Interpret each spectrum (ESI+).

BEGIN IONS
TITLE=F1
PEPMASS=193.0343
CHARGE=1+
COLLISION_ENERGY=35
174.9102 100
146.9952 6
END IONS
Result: Reads as inorganic or metal-containing ion. A better scan would help confirm this. Confidence 0.78. RT = 9.7 min

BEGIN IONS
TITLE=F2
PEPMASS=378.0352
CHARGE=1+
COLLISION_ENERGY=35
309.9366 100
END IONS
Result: Reads as inorganic or metal-containing ion. A better scan would help confirm this. Confidence 0.78. RT = 9.7 min

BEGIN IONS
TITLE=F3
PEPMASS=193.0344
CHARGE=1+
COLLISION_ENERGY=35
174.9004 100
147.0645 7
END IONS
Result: Reads as inorganic or metal-containing ion. A better scan would help confirm this. Confidence 0.78. RT = 9.7 min

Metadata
Listed for the study as a whole: Jatropha curcas, blank sample
Instrument: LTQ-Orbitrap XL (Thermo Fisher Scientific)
Run details: dev stage: stage 4; isolate: KDRI2022_SE15_JC0004; organism: Jatropha curcas; tissue: fruit
Dataset: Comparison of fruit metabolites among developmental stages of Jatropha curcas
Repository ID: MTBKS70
